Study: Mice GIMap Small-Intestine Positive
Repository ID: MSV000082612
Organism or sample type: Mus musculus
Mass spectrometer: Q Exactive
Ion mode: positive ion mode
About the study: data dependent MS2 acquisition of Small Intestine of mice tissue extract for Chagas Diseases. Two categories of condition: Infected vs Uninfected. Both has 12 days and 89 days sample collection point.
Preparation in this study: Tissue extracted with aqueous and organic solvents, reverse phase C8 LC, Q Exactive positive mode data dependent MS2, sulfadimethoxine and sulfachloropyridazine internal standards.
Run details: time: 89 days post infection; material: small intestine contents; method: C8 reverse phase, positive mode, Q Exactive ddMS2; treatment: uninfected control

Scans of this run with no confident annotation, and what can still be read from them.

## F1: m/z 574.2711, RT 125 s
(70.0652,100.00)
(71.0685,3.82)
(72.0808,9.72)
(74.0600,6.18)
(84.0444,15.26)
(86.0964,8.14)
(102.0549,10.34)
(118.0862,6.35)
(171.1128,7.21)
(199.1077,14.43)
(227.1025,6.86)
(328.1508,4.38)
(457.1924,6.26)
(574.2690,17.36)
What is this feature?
Fragments: 199.1077 C9H15N2O3+, 102.0549 C4H8NO2+, 86.0964 C5H12N+, 84.0444 C4H6NO+, 72.0808 C4H10N+, 70.0652 C4H8N+. C24H40N5O11+; most likely C24H39N5O11 as [M+H]+. No structure assigned.

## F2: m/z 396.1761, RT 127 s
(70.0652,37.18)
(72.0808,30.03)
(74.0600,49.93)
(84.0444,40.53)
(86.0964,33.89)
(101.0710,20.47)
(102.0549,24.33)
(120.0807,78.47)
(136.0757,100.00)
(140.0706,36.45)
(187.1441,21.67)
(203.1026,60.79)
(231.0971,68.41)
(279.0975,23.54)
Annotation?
Fragment formulas: 136.0757 C8H10NO+, 120.0807 C8H10N+. Tentatively Thr-Glu-Phe, CC(O)C(N)C(=O)NC(CCC(=O)O)C(=O)NC(Cc1ccccc1)C(=O)O or a related isomer (C18H25N3O7, [M+H]+).
Possible structures for C18H25N3O7 [M+H]+ (probability): 52% Thr-Glu-Phe, CC(O)C(N)C(=O)NC(CCC(=O)O)C(=O)NC(Cc1ccccc1)C(=O)O; 6% Glu-Thr-Phe, CC(O)C(NC(=O)C(N)CCC(=O)O)C(=O)NC(Cc1ccccc1)C(=O)O; 42% not listed

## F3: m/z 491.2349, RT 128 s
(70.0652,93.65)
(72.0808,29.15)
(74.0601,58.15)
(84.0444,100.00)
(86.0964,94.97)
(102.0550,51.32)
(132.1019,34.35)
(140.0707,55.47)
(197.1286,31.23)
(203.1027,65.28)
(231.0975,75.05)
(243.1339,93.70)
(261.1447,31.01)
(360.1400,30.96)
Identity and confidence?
Ion formula probably C20H35N4O10+. This ion alone may not settle the call.

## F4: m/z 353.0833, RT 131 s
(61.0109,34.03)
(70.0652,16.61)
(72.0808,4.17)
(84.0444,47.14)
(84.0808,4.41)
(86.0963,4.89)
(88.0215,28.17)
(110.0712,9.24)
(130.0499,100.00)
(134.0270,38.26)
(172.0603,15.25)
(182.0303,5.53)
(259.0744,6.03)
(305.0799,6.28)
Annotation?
Peaks explained: 134.0270 C4H8NO2S+, 130.0499 C5H8NO3+, 88.0215 C3H6NS+, 84.0444 C4H6NO+, 70.0652 C4H8N+, 61.0109 C2H5S+. C12H21N2O6S2+; most likely C12H20N2O6S2 as [M+H]+. No structure assigned. Class: Carboxylic acids and derivatives.
Possible structures for C12H20N2O6S2 [M+H]+ (probability): 17% CSCSCC(NC(=O)CCC(NC(C)=O)C(=O)O)C(=O)O (in silico); 83% not listed

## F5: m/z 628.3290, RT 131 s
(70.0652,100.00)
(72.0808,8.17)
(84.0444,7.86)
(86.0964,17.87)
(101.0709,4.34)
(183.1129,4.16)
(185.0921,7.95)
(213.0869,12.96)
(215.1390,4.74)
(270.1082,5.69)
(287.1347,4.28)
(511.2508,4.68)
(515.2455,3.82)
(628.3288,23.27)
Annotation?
Main product ions: 86.0964 C5H12N+, 70.0652 C4H8N+. C27H46N7O10+; most likely C27H45N7O10 as [M+H]+. No structure assigned.

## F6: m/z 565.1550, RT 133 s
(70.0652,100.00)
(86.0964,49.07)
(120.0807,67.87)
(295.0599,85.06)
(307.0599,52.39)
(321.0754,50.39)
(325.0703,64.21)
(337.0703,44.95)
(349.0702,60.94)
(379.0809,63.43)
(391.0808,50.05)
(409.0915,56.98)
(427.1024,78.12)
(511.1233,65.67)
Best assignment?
Losses from the precursor: 3 H2O to 511.1233. Fragments with one fitting formula: 120.0807 C8H10N+, 86.0964 C5H12N+, 70.0652 C4H8N+. Often a marker: 120.0807 (phenylalanine immonium), 86.0964 (leucine or isoleucine immonium), 70.0652 (proline immonium); isomers are possible. Ranked ion formulas (unconfirmed): C27H25N4O10+, score 0.10.

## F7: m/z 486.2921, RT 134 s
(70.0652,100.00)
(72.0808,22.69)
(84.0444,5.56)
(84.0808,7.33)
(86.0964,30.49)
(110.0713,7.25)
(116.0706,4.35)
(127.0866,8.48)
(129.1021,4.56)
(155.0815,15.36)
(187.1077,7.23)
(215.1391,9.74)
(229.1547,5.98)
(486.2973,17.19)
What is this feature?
Ion formula probably C22H40N5O7+. This ion alone may not settle the call.

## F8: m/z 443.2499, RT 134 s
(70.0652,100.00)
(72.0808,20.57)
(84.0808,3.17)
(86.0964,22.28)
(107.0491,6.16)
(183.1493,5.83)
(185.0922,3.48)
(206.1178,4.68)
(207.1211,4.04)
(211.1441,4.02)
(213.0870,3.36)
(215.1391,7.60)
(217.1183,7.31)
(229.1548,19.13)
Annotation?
Ion formula probably C20H35N4O7+. This ion alone may not settle the call.

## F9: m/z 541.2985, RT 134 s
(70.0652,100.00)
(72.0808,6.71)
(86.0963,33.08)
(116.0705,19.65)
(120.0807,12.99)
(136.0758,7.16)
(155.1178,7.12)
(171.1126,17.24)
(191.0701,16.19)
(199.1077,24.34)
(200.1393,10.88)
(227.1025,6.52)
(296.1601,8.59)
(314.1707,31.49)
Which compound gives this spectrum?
Fragments: 314.1707 C14H24N3O5+, 86.0963 C5H12N+, 70.0652 C4H8N+. C24H41N6O8+; most likely C24H40N6O8 as [M+H]+. No structure assigned.

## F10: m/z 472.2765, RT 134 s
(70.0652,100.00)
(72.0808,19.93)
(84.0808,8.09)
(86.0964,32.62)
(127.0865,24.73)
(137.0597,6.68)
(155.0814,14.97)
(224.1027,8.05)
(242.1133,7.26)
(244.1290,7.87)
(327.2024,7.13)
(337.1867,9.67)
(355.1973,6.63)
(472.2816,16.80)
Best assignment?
C21H38N5O7+; most likely C21H37N5O7 as [M+H]+. No structure assigned. Class: Polypeptides. This scan alone may not settle the call.

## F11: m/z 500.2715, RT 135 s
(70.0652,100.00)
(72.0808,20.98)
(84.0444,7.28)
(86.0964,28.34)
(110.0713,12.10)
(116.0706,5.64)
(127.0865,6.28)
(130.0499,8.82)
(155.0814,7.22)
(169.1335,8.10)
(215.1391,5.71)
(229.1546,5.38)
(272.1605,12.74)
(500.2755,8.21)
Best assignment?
Main product ions: 86.0964 C5H12N+, 72.0808 C4H10N+, 70.0652 C4H8N+. Ion formula probably C22H38N5O8+.

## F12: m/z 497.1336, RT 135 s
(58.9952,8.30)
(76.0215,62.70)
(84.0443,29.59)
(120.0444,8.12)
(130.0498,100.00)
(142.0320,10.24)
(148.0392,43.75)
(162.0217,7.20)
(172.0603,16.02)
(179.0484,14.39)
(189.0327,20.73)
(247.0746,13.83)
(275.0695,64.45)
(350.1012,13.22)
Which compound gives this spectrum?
Fragment formulas: 148.0392 C8H6NO2+, 130.0498 C5H8NO3+, 84.0443 C4H6NO+, 76.0215 C2H6NS+. C20H25N4O9S+; most likely C20H24N4O9S as [M+H]+. No structure assigned. Class: Carboxylic acids and derivatives.

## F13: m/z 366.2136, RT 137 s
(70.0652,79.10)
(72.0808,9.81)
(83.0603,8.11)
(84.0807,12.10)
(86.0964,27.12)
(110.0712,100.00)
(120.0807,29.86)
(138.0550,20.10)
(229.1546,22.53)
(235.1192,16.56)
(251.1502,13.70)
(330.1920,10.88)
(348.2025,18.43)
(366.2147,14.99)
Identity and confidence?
Losses from the precursor: H2O to 348.2025, 2 H2O to 330.1920. Main product ions: 229.1546 C11H21N2O3+, 138.0550 C7H8NO2+, 120.0807 C8H10N+, 110.0712 C5H8N3+, 86.0964 C5H12N+, 70.0652 C4H8N+. C17H28N5O4+; most likely C17H27N5O4 as [M+H]+. No structure assigned.
Possible structures for C17H27N5O4 [M+H]+ (probability): 28% CC(C)CC(NC(=O)C1CCCN1C(=O)C(N)Cc1cnc[nH]1)C(=O)O; 17% CCC(C)C(NC(=O)C1CCCN1C(=O)C(N)Cc1cnc[nH]1)C(=O)O; 55% not listed

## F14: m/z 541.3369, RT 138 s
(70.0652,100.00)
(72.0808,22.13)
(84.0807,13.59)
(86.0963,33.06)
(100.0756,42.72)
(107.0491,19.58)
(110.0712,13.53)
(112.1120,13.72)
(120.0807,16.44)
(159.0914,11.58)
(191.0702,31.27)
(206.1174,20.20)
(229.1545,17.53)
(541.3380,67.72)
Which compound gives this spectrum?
Fragments with one fitting formula: 107.0491 C7H7O+, 100.0756 C5H10NO+, 86.0963 C5H12N+, 72.0808 C4H10N+, 70.0652 C4H8N+. Often a marker: 86.0963 (leucine or isoleucine immonium), 70.0652 (proline immonium); isomers are possible.

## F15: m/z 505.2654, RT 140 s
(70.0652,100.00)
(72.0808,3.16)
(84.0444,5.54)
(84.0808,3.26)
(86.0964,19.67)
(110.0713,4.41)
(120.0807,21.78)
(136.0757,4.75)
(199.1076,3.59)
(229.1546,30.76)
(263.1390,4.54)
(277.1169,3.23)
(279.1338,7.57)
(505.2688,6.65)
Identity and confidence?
Assigned ions: 229.1546 C11H21N2O3+, 120.0807 C8H10N+, 70.0652 C4H8N+. C25H37N4O7+; most likely C25H36N4O7 as [M+H]+. No structure assigned.

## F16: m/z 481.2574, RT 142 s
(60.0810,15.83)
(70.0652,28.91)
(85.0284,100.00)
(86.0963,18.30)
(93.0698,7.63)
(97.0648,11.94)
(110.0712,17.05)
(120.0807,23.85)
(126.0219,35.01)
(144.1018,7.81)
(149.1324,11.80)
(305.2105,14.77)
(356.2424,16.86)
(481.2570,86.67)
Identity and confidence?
Assigned ions: 126.0219 C2H8NO3S+, 85.0284 C4H5O2+. C21H41N2O8S+; most likely C21H40N2O8S as [M+H]+. No structure assigned. Class: Fatty Acyls.
Possible structures for C21H40N2O8S [M+H]+ (probability): 21% C[N+](C)(C)CC(CC(=O)[O-])OC(=O)CCCCCCCCCCC(=O)NCCS(=O)(=O)O (in silico); 79% not listed

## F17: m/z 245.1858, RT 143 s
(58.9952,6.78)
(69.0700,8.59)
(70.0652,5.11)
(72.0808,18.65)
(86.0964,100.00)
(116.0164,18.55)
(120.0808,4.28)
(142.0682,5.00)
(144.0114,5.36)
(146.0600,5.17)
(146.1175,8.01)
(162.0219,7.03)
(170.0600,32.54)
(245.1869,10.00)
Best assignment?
Fragments: 146.1175 C7H16NO2+, 120.0808 C8H10N+, 86.0964 C5H12N+, 72.0808 C4H10N+, 70.0652 C4H8N+, 69.0700 C5H9+. Tentatively H-Leu-Ile-OH, CCC(C)C(NC(=O)C(N)CC(C)C)C(=O)O or a related isomer (C12H24N2O3, [M+H]+). Class: Carboxylic acids and derivatives.
Possible structures for C12H24N2O3 [M+H]+ (probability): 18% H-Leu-Ile-OH, CCC(C)C(NC(=O)C(N)CC(C)C)C(=O)O; 4% Isoleucylisoleucine, CCC(C)C(N)C(=O)NC(C(=O)O)C(C)CC; 3% H-Ile-Leu-OH, CCC(C)C(N)C(=O)NC(CC(C)C)C(=O)O; 3% Leucylleucine, CC(C)CC(N)C(=O)NC(CC(C)C)C(=O)O; 72% not listed

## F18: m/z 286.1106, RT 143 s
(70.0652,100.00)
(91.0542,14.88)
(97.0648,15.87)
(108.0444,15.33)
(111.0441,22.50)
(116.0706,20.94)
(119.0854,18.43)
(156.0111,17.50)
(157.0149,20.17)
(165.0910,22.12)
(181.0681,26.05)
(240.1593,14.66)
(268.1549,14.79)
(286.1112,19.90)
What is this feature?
Peaks explained: 181.0681 C10H13OS+, 165.0910 C10H13O2+, 111.0441 C6H7O2+, 70.0652 C4H8N+. Ion formula probably C13H20NO4S+.

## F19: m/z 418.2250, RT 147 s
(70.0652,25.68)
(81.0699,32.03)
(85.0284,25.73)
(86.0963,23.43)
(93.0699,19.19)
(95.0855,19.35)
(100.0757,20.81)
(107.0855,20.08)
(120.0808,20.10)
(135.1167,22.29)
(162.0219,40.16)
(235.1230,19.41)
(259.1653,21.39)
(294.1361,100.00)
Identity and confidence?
Ion formula probably C20H36NO6S+. This scan alone may not settle the call.

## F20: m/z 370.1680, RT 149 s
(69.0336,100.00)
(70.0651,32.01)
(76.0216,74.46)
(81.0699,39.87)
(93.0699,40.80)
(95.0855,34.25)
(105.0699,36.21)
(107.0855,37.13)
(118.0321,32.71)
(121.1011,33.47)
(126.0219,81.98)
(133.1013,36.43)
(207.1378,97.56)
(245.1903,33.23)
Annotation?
Ranked ion formulas (unconfirmed): C18H28NO5S+, score 0.81. If right, neutral C18H27NO5S, [M+H]+. If C18H28NO5S+: assigned ions: 207.1378 C13H19O2+, 126.0219 C2H8NO3S+, 76.0216 C2H6NS+, 69.0336 C4H5O+.

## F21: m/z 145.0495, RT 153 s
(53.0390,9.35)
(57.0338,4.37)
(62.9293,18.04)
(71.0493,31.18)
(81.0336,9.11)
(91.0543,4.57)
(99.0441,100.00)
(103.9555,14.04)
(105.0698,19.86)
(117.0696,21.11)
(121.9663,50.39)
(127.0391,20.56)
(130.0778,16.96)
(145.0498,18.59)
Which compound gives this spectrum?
Losses from the precursor: H2O to 127.0391, CH2O2 to 99.0441, C2H2O3 to 71.0493. Composition C6H9O4+; not identified further. This scan alone may not settle the call.

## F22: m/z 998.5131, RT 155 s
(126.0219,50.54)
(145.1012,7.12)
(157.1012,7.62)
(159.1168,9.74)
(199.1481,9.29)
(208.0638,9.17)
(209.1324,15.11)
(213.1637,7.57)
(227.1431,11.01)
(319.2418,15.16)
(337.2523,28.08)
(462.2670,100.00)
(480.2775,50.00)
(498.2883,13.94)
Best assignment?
Fragments with one fitting formula: 159.1168 C12H15+, 157.1012 C12H13+, 145.1012 C11H13+.

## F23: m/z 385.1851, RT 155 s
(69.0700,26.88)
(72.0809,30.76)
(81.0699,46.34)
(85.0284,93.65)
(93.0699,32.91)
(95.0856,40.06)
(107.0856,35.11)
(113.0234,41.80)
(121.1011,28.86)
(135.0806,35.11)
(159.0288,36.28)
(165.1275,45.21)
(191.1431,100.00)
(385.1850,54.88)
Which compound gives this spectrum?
Fragments with one fitting formula: 165.1275 C11H17O+, 113.0234 C5H5O3+, 95.0856 C7H11+, 85.0284 C4H5O2+, 81.0699 C6H9+.

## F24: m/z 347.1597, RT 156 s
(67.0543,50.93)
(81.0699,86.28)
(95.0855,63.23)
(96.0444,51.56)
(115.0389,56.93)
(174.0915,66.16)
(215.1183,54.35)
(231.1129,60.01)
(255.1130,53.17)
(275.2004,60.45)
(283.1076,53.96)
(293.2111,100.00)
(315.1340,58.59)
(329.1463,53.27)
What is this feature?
Losses from the precursor: CH4O to 315.1340, C5H8O4 to 215.1183. Fragments with one fitting formula: 115.0389 C5H7O3+, 96.0444 C5H6NO+, 95.0855 C7H11+, 81.0699 C6H9+, 67.0543 C5H7+.

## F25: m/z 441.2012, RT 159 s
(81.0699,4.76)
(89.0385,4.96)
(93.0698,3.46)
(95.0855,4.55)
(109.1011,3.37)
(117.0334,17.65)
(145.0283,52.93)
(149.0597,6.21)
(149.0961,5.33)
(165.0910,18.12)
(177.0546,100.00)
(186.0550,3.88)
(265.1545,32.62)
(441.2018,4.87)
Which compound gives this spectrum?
[M+H]+ of C24H28N2O6, probably Diferuloyl putrescine, COc1cc(C=CC(=O)NCCCCNC(=O)C=Cc2ccc(O)c(OC)c2)ccc1O.
Possible structures for C24H28N2O6 [M+H]+ (probability): 83% Diferuloyl putrescine, COc1cc(C=CC(=O)NCCCCNC(=O)C=Cc2ccc(O)c(OC)c2)ccc1O; 17% not listed

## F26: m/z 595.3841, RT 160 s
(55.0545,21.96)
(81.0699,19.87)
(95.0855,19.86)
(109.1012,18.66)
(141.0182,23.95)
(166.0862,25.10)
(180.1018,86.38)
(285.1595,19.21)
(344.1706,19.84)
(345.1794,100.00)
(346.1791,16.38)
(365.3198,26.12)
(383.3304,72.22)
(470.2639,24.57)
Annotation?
Composition C33H55O9+; not identified further. Class: Steroids and steroid derivatives. This scan alone may not settle the call.

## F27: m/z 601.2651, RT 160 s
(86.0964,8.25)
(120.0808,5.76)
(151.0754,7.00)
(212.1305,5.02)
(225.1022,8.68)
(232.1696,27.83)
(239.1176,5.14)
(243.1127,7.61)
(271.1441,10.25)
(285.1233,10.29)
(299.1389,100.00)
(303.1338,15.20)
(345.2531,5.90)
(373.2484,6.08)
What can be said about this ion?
Peaks explained: 303.1338 C16H19N2O4+, 299.1389 C17H19N2O3+, 232.1696 C15H22NO+. C33H37N4O7+; most likely C33H36N4O7 as [M+H]+. No structure assigned. Class: Tetrapyrroles and derivatives.
Possible structures for C33H36N4O7 [M+H]+ (probability): 10% C=CC1=C(C)C(=Cc2[nH]c(CC3=C(CCC(=O)O)C4(C)OC5(C=C4N3)NC(=O)C(C)=C5C=C)c(CCC(=O)O)c2C)NC1=O; 90% not listed

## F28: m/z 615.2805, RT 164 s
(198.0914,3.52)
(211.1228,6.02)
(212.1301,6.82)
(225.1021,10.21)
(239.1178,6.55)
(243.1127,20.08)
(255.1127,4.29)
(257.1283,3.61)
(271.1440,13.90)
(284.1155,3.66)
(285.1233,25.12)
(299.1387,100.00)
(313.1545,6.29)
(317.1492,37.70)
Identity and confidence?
Ranked ion formulas (unconfirmed): C34H39N4O7+, score 0.08.

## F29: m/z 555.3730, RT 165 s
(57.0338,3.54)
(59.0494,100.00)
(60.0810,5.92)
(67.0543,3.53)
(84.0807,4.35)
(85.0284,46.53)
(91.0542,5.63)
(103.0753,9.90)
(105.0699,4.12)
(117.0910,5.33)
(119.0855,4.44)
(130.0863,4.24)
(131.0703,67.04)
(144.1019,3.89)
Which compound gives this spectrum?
Main product ions: 131.0703 C6H11O3+, 85.0284 C4H5O2+, 59.0494 C3H7O+. C27H55O11+; most likely C27H54O11 as [M+H]+. No structure assigned.
Possible structures for C27H54O11 [M+H]+ (probability): 15% CC(O)COC(C)COC(C)COC(C)COC(C)COC(C)COC(C)COC(C)COCCC(=O)O; 15% CC(O)COC(C)COC(C)COC(C)C(=O)OC(C)COC(C)COC(C)COC(C)COC(C)CO; 14% CC(O)COC(C)COC(C)COC(C)COC(C)COC(C)COC(C)COC(C)COC(C)C(=O)O (in silico); 56% not listed
